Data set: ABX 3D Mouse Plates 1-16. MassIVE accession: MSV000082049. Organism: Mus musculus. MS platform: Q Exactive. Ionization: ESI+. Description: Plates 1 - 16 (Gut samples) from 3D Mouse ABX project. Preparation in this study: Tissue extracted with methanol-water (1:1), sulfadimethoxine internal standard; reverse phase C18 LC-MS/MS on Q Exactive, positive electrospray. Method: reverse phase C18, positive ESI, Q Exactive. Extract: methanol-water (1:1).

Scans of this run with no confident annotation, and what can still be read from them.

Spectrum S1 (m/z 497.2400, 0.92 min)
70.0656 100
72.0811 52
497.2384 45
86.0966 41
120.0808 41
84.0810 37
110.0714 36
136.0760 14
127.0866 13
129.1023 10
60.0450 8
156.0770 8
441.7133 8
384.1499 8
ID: Fragments with one fitting formula: 156.0770 C6H10N3O2+, 136.0760 C8H10NO+, 127.0866 C6H11N2O+, 120.0808 C8H10N+, 110.0714 C5H8N3+, 86.0966 C5H12N+, 84.0810 C5H10N+, 72.0811 C4H10N+, 70.0656 C4H8N+, 60.0450 C2H6NO+. Tentative formulas, best first: C26H33N4O6+ (score 0.14, explains 77%).

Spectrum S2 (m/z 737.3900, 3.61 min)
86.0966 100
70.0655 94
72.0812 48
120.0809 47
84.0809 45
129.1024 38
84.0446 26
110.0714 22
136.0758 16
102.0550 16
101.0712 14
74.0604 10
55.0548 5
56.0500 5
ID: Fragments with one fitting formula: 136.0758 C8H10NO+, 120.0809 C8H10N+, 110.0714 C5H8N3+, 102.0550 C4H8NO2+, 101.0712 C4H9N2O+, 86.0966 C5H12N+, 84.0809 C5H10N+, 84.0446 C4H6NO+, 74.0604 C3H8NO+, 72.0812 C4H10N+, 70.0655 C4H8N+, 56.0500 C3H6N+, 55.0548 C4H7+.

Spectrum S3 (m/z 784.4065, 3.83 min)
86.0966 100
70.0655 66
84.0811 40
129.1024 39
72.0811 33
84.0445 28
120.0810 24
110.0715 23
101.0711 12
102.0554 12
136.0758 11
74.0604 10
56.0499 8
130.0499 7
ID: Fragments with one fitting formula: 136.0758 C8H10NO+, 130.0499 C5H8NO3+, 120.0810 C8H10N+, 110.0715 C5H8N3+, 102.0554 C4H8NO2+, 101.0711 C4H9N2O+, 86.0966 C5H12N+, 84.0811 C5H10N+, 84.0445 C4H6NO+, 74.0604 C3H8NO+, 72.0811 C4H10N+, 70.0655 C4H8N+, 56.0499 C3H6N+.

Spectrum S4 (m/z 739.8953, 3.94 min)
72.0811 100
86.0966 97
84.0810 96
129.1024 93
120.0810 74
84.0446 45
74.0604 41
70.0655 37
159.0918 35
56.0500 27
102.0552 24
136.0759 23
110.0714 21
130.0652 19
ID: Fragments with one fitting formula: 159.0918 C10H11N2+, 136.0759 C8H10NO+, 130.0652 C9H8N+, 120.0810 C8H10N+, 110.0714 C5H8N3+, 102.0552 C4H8NO2+, 86.0966 C5H12N+, 84.0810 C5H10N+, 84.0446 C4H6NO+, 74.0604 C3H8NO+, 72.0811 C4H10N+, 70.0655 C4H8N+, 56.0500 C3H6N+.

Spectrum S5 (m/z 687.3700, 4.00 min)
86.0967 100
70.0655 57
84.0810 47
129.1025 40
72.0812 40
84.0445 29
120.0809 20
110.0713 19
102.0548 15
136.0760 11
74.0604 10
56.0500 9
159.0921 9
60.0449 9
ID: Tentative composition C34H51N6O9+. The call may need more than this one scan.
Peak assignments: 159.0921 C10H11N2+; 136.0760 C8H10NO+; 120.0809 C8H10N+; 110.0713 C5H8N3+; 102.0548 C4H8NO2+; 86.0967 C5H12N+; 84.0810 C5H10N+; 84.0445 C4H6NO+; 74.0604 C3H8NO+; 72.0812 C4H10N+; 70.0655 C4H8N+; 60.0449 C2H6NO+; 56.0500 C3H6N+

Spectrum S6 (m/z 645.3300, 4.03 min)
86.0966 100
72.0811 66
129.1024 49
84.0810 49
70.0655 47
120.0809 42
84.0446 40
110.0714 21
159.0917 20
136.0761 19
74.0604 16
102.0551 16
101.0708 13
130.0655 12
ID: Fragments with one fitting formula: 159.0917 C10H11N2+, 136.0761 C8H10NO+, 130.0655 C9H8N+, 120.0809 C8H10N+, 110.0714 C5H8N3+, 102.0551 C4H8NO2+, 101.0708 C4H9N2O+, 86.0966 C5H12N+, 84.0810 C5H10N+, 84.0446 C4H6NO+, 74.0604 C3H8NO+, 72.0811 C4H10N+, 70.0655 C4H8N+.

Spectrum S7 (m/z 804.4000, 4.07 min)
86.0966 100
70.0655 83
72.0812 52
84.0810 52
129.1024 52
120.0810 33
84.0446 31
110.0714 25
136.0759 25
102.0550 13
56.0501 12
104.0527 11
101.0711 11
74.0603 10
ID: Fragments with one fitting formula: 136.0759 C8H10NO+, 120.0810 C8H10N+, 110.0714 C5H8N3+, 102.0550 C4H8NO2+, 101.0711 C4H9N2O+, 86.0966 C5H12N+, 84.0810 C5H10N+, 84.0446 C4H6NO+, 74.0603 C3H8NO+, 72.0812 C4H10N+, 70.0655 C4H8N+, 56.0501 C3H6N+.

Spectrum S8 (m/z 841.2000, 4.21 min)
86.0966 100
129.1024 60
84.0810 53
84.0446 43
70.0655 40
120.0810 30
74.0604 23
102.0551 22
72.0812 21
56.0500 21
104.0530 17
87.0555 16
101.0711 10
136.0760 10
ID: Fragments with one fitting formula: 136.0760 C8H10NO+, 120.0810 C8H10N+, 102.0551 C4H8NO2+, 101.0711 C4H9N2O+, 87.0555 C3H7N2O+, 86.0966 C5H12N+, 84.0810 C5H10N+, 84.0446 C4H6NO+, 74.0604 C3H8NO+, 72.0812 C4H10N+, 70.0655 C4H8N+, 56.0500 C3H6N+.

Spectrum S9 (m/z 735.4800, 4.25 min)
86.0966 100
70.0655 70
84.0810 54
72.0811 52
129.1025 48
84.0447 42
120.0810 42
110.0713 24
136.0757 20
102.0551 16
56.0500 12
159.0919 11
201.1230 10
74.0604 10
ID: Fragments with one fitting formula: 159.0919 C10H11N2+, 136.0757 C8H10NO+, 120.0810 C8H10N+, 110.0713 C5H8N3+, 102.0551 C4H8NO2+, 86.0966 C5H12N+, 84.0810 C5H10N+, 84.0447 C4H6NO+, 74.0604 C3H8NO+, 72.0811 C4H10N+, 70.0655 C4H8N+, 56.0500 C3H6N+. Tentative formulas, best first: C40H67N2O10+ (score 0.24, explains 90%).

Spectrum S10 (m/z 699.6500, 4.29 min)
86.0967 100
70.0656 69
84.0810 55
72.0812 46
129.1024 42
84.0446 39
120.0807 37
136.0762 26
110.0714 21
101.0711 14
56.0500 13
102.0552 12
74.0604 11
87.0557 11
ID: Fragments with one fitting formula: 136.0762 C8H10NO+, 120.0807 C8H10N+, 110.0714 C5H8N3+, 102.0552 C4H8NO2+, 101.0711 C4H9N2O+, 87.0557 C3H7N2O+, 86.0967 C5H12N+, 84.0810 C5H10N+, 84.0446 C4H6NO+, 74.0604 C3H8NO+, 72.0812 C4H10N+, 70.0656 C4H8N+, 56.0500 C3H6N+.

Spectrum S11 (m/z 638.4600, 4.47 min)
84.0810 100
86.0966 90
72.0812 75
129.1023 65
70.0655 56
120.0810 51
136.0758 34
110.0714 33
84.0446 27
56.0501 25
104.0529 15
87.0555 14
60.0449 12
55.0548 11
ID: Fragments with one fitting formula: 136.0758 C8H10NO+, 120.0810 C8H10N+, 110.0714 C5H8N3+, 87.0555 C3H7N2O+, 86.0966 C5H12N+, 84.0810 C5H10N+, 84.0446 C4H6NO+, 72.0812 C4H10N+, 70.0655 C4H8N+, 60.0449 C2H6NO+, 56.0501 C3H6N+, 55.0548 C4H7+.

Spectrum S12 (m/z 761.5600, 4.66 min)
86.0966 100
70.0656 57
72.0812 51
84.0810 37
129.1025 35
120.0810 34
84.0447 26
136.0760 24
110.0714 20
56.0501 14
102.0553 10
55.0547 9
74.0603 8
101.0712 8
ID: Fragments with one fitting formula: 136.0760 C8H10NO+, 120.0810 C8H10N+, 110.0714 C5H8N3+, 102.0553 C4H8NO2+, 101.0712 C4H9N2O+, 86.0966 C5H12N+, 84.0810 C5H10N+, 84.0447 C4H6NO+, 74.0603 C3H8NO+, 72.0812 C4H10N+, 70.0656 C4H8N+, 56.0501 C3H6N+, 55.0547 C4H7+.

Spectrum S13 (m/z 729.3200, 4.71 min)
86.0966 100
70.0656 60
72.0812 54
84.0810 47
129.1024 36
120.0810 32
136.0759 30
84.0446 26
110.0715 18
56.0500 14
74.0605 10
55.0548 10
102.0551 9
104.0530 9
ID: Fragments with one fitting formula: 136.0759 C8H10NO+, 120.0810 C8H10N+, 110.0715 C5H8N3+, 102.0551 C4H8NO2+, 86.0966 C5H12N+, 84.0810 C5H10N+, 84.0446 C4H6NO+, 74.0605 C3H8NO+, 72.0812 C4H10N+, 70.0656 C4H8N+, 56.0500 C3H6N+, 55.0548 C4H7+.

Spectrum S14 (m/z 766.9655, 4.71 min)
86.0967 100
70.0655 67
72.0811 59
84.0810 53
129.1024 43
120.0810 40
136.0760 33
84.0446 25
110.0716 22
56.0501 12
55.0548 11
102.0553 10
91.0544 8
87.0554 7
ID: Fragments with one fitting formula: 136.0760 C8H10NO+, 120.0810 C8H10N+, 110.0716 C5H8N3+, 102.0553 C4H8NO2+, 91.0544 C7H7+, 87.0554 C3H7N2O+, 86.0967 C5H12N+, 84.0810 C5H10N+, 84.0446 C4H6NO+, 72.0811 C4H10N+, 70.0655 C4H8N+, 56.0501 C3H6N+, 55.0548 C4H7+.

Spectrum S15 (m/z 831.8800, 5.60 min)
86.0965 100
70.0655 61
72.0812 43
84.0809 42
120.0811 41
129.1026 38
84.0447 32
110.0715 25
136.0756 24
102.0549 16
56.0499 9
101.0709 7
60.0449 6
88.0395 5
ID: Fragments with one fitting formula: 136.0756 C8H10NO+, 120.0811 C8H10N+, 110.0715 C5H8N3+, 102.0549 C4H8NO2+, 101.0709 C4H9N2O+, 88.0395 C3H6NO2+, 86.0965 C5H12N+, 84.0809 C5H10N+, 84.0447 C4H6NO+, 72.0812 C4H10N+, 70.0655 C4H8N+, 60.0449 C2H6NO+, 56.0499 C3H6N+.
